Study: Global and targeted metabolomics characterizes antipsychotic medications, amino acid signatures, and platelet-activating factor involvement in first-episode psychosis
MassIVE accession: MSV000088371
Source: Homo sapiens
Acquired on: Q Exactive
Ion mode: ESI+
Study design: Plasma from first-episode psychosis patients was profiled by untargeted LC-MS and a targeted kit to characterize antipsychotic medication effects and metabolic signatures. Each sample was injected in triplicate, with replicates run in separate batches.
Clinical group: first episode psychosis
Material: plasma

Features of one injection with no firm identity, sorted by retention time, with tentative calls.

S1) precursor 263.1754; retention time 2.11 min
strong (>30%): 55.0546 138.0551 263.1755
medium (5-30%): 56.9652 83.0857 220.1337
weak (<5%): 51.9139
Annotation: Ion formula probably C15H23N2O2+.
Chance of each structure for C15H22N2O2 [M+H]+: 4-(2-aminoethoxy)-N-cyclohexylbenzamide, NCCOc1ccc(C(=O)NC2CCCCC2)cc1: 10%; other: 90%
Peak formulas, by exact mass: 55.0546: C4H7+; 83.0857: C6H11+; 138.0551: C7H8NO2+; 220.1337: C13H18NO2+; 263.1755: C15H23N2O2+ (precursor)

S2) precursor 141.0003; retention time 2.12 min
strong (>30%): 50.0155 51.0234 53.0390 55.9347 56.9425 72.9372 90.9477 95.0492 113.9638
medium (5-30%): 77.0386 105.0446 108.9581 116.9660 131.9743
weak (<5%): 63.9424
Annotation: Composition C6H5O2S+; not identified further. Possibly formed in the source. Much of the strong signal is not assigned to this ion.

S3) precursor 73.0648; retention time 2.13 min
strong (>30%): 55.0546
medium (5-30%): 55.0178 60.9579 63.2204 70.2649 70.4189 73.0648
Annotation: C4H9O+; most likely C4H8O as [M+H]+. No structure assigned. Likely class: Organooxygen compounds.
Chance of each structure for C4H8O [M+H]+: 2-methylpropanal, CC(C)C=O: 11%; Butanone, CCC(C)=O: 11%; 3-Buten-1-ol, C=CCCO: 9%; Cyclobutanol, OC1CCC1: 9%; other: 60%
Peak formulas, by exact mass: 55.0546: C4H7+; 73.0648: C4H9O+ (precursor)
